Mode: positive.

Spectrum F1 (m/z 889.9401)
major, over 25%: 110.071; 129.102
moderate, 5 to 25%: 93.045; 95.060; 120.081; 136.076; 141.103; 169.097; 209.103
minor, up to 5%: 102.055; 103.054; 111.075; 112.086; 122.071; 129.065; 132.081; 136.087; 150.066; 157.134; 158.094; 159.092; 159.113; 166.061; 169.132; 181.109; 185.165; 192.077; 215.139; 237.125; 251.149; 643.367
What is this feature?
Low-mass fragments fit 169.097 C8H13N2O2+, 141.103 C7H13N2O+, 136.076 C8H10NO+, 129.102 C6H13N2O+, 120.081 C8H10N+, 110.071 C5H8N3+, 95.060 C5H7N2+, 93.045 C5H5N2+. No confident formula. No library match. The spectrum may be mixed. RT = 859 s CE 50.

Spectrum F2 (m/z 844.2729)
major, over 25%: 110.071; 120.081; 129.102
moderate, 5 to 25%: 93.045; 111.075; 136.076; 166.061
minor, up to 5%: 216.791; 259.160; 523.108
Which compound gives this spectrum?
Low-mass fragments fit 136.076 C8H10NO+, 129.102 C6H13N2O+, 120.081 C8H10N+, 110.071 C5H8N3+, 93.045 C5H5N2+. No confident formula. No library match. The spectrum may be mixed. RT = 860 s CE 50.

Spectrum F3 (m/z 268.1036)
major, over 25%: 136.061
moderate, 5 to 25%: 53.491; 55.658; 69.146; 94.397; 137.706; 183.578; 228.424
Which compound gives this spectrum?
The ion is C10H14N5O4+. A better scan would help confirm this. Estimated probability 0.94. RT = 860 s CE 50.
Ranked candidates for C10H13N5O4 [M+H]+: 2-(hydroxymethyl)-5-(2-imino-1H-purin-9-yl)oxolane-3,4-diol, N=c1nc2c(c[nH]1)ncn2C1OC(CO)C(O)C1O, p=0.13 | Adenosine, Nc1ncnc2c1ncn2C1OC(CO)C(O)C1O, p=0.04 | 2-(6-aminopurin-9-yl)oxane-3,4,5-triol, Nc1ncnc2c1ncn2C1OCC(O)C(O)C1O, p=0.04 | not listed, p=0.79
Annotated peaks: 136.061 = C5H6N5+ (loss of C5H8O4)

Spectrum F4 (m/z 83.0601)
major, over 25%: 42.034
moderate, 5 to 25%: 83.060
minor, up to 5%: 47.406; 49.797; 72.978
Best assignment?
The ion is C4H7N2+. A better scan would help confirm this. Estimated probability 0.98. RT = 860 s CE 50.
Annotated peaks: 83.060 = precursor | 42.034 = C2H4N+ (loss of C2H3N)

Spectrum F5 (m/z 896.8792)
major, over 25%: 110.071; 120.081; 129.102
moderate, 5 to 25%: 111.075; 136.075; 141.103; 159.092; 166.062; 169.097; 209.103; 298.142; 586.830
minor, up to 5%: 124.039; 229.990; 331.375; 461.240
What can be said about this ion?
Low-mass fragments fit 169.097 C8H13N2O2+, 159.092 C10H11N2+, 136.075 C8H10NO+, 129.102 C6H13N2O+, 120.081 C8H10N+, 110.071 C5H8N3+. No confident formula. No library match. The spectrum may be mixed. RT = 860 s CE 50.

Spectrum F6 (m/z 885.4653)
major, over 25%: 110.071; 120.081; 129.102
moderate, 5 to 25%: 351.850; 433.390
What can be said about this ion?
Low-mass fragments fit 129.102 C6H13N2O+, 120.081 C8H10N+, 110.071 C5H8N3+. No confident formula. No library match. The spectrum may be mixed. RT = 860 s CE 50.

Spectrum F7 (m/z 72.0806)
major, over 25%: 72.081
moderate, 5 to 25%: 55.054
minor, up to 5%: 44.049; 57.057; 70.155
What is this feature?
Likely formula C4H9N ([M+H]+, ion C4H10N+). Estimated probability 0.91. RT = 861 s CE 50.
Ranked candidates: Pyrrolidine, C1CCNC1 as [M+H]+, p=0.21 | 1-amino-2-methylpropan-2-ol, CC(C)(O)CN as [M+H-H2O]+, p=0.05 | not listed, p=0.74
Annotated peaks: 72.081 = precursor | 55.054 = C4H7+ (loss of NH3) | 44.049 = C2H6N+ (loss of C2H4)

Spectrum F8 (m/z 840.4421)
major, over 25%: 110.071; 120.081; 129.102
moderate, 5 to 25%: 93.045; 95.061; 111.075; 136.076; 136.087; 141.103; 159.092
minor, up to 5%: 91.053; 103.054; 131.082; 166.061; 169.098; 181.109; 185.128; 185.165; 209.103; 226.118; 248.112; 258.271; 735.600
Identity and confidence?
Low-mass fragments fit 136.076 C8H10NO+, 129.102 C6H13N2O+, 120.081 C8H10N+, 110.071 C5H8N3+, 95.061 C5H7N2+, 93.045 C5H5N2+. No confident formula. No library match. The spectrum may be mixed. RT = 861 s CE 50.

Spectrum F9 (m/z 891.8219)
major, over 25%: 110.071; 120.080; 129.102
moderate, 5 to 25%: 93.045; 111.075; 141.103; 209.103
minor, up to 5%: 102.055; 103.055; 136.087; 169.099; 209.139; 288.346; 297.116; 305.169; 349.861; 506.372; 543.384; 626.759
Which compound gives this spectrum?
Low-mass fragments fit 141.103 C7H13N2O+, 129.102 C6H13N2O+, 120.080 C8H10N+, 110.071 C5H8N3+, 93.045 C5H5N2+. No confident formula. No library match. The spectrum may be mixed. RT = 861 s CE 50.

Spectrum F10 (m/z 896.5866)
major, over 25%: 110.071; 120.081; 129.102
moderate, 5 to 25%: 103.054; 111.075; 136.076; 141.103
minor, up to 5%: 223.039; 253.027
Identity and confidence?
Low-mass fragments fit 136.076 C8H10NO+, 129.102 C6H13N2O+, 120.081 C8H10N+, 110.071 C5H8N3+, 103.054 C8H7+. No confident formula. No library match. The spectrum may be mixed. RT = 861 s CE 50.

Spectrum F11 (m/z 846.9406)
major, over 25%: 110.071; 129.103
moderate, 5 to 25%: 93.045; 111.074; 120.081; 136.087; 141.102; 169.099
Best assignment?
Low-mass fragments fit 141.102 C7H13N2O+, 120.081 C8H10N+, 110.071 C5H8N3+. No confident formula. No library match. The spectrum may be mixed. RT = 861 s CE 50.

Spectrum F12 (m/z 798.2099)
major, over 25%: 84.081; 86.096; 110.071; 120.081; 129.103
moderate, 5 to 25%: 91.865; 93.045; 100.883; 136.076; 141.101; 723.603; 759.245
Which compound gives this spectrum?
Low-mass fragments fit 136.076 C8H10NO+, 129.103 C6H13N2O+, 120.081 C8H10N+, 110.071 C5H8N3+, 93.045 C5H5N2+, 86.096 C5H12N+, 84.081 C5H10N+. No confident formula. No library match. The spectrum may be mixed. RT = 861 s CE 50.

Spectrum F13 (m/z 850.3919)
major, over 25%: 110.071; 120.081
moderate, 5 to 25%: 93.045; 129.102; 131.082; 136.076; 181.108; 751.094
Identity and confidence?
Low-mass fragments fit 136.076 C8H10NO+, 131.082 C5H11N2O2+, 129.102 C6H13N2O+, 120.081 C8H10N+, 110.071 C5H8N3+, 93.045 C5H5N2+. No confident formula. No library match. The spectrum may be mixed. RT = 861 s CE 50.

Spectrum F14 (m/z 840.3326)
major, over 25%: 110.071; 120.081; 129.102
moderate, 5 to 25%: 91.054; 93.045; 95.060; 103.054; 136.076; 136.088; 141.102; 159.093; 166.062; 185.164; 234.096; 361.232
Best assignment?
Low-mass fragments fit 141.102 C7H13N2O+, 136.076 C8H10NO+, 129.102 C6H13N2O+, 120.081 C8H10N+, 110.071 C5H8N3+, 103.054 C8H7+, 95.060 C5H7N2+, 93.045 C5H5N2+, 91.054 C7H7+. No confident formula. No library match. The spectrum may be mixed. RT = 862 s CE 50.

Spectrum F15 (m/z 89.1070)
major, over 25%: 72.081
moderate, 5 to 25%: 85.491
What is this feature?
Likely formula C4H12N2 ([M+H]+, ion C4H13N2+). A better scan would help confirm this. Estimated probability 0.82. RT = 862 s CE 50.
Ranked candidates for C4H12N2 [M+H]+: Putrescine, NCCCCN, p=0.30 | 1,1-Dimethylethylenediamine, CN(C)CCN, p=0.04 | N-Ethylethylenediamine, CCNCCN, p=0.04 | not listed, p=0.62
Annotated peaks: 72.081 = C4H10N+ (loss of NH3)

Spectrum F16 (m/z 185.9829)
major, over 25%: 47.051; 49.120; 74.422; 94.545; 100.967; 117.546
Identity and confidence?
Likely inorganic or metal-containing ion. A better scan would help confirm this. Estimated probability 0.78. RT = 862 s CE 50.

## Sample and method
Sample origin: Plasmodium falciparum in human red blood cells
Acquired on: Thermo Orbitrap Exploris 240
Treatment: vehicle (DMSO)
Time: 12 h
Health: infected
Strain: PfD7-GFP
Material: red blood cells
Sample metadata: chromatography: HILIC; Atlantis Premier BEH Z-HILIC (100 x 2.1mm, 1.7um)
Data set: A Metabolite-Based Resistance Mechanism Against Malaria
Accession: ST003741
